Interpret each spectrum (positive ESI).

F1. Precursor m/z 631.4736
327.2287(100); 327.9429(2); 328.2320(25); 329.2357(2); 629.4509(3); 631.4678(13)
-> Best ion formula, uncertain: C40H64NaO4+. (p = 0.72). Retention 601 s.
Peak formulas, by exact mass: 631.4678: C40H64NaO4+ precursor; 327.2287: C20H32NaO2+

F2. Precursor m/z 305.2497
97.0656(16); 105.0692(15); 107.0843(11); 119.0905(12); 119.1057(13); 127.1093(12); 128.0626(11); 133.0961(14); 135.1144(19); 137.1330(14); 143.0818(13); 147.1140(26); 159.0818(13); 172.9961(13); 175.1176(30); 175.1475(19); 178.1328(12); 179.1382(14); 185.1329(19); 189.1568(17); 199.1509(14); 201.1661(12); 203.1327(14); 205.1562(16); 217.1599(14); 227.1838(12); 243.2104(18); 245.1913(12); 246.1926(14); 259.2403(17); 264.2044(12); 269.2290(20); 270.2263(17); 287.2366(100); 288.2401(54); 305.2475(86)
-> Best ion formula, uncertain: C20H33O2+. Some main peaks are unassigned, so the spectrum may be mixed. Retention 601 s.

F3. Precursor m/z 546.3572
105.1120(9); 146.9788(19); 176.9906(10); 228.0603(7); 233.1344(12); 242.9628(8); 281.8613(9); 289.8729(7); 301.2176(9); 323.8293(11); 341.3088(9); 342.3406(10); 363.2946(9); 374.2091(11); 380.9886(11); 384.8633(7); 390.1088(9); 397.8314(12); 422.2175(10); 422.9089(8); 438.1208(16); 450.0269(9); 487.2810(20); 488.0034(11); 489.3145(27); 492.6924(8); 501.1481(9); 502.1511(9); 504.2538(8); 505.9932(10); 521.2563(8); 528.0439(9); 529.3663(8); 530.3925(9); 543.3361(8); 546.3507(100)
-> Best ion formula, uncertain: C26H54NNaO7P+. This ion alone may not settle the call. Retention 608 s.

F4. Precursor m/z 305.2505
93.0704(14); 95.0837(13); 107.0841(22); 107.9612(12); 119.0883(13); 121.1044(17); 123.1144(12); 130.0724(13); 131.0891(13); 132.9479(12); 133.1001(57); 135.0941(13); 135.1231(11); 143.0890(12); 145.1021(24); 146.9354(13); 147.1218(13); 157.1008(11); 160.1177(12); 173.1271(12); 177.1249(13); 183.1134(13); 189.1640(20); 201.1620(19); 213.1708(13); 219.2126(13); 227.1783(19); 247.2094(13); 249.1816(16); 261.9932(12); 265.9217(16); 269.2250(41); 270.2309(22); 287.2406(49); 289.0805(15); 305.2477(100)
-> Best ion formula, uncertain: C20H33O2+. Retention 627 s.

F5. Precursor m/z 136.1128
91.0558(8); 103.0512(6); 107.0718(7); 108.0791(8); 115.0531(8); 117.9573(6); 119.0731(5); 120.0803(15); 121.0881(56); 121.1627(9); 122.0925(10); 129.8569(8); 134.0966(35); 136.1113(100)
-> Ion formula C9H14N+; adduct and structure open. Retention 661 s.

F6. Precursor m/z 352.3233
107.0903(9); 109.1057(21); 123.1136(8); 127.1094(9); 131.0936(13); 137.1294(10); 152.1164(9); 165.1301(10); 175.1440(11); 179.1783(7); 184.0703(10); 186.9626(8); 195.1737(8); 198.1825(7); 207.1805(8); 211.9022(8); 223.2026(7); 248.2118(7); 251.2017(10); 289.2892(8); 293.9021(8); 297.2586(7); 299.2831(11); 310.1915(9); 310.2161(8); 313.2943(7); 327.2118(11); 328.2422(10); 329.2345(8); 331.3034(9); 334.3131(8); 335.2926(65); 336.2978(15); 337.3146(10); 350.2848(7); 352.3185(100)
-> Best ion formula, uncertain: C22H42NO2+. Retention 668 s.

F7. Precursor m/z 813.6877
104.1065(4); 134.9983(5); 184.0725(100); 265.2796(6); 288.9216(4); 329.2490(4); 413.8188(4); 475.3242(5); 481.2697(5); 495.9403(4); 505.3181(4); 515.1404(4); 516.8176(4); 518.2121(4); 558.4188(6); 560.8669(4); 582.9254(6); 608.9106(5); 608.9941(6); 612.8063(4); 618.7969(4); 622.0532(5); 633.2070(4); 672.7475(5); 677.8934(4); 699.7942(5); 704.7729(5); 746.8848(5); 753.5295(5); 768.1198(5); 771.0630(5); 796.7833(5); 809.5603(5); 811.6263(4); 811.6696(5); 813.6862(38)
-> Ion C47H94N2O6P+, likely [M+H]+ of C47H93N2O6P; structure open. (p = 0.74). Retention 682 s.
Peak formulas, by exact mass: 813.6862: C47H94N2O6P+ precursor; 184.0725: C5H15NO4P+; 104.1065: C5H14NO+

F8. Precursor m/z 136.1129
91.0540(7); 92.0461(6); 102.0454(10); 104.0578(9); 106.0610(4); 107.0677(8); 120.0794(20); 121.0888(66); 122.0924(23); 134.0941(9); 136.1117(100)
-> Ion formula C9H14N+; adduct and structure open. Class: Pyridines and derivatives. This scan alone may not settle the call. (p = 0.96). Retention 692 s.
Peak formulas, by exact mass: 136.1117: C9H14N+ precursor; 121.0888: C8H11N+•; 120.0794: C8H10N+ (loss of CH4); 91.0540: C7H7+ (loss of C2H7N)

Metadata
Sample origin: Actinomyces naeslundii
Acquired on: maXis
Preparation in this study: Biofilm cultures extracted with ethyl acetate, then acetonitrile/methanol; UHPLC Kinetex C18 column, Bruker maXis qTOF, ESI positive mode, m/z 100-2000, data-dependent MS/MS.
Medium: SHI medium
Material: bacterial culture extract
Time: 5 h
Dataset: Actinomyces naeslundi oral isolate
Keywords: oral bacteria lcms
Accession: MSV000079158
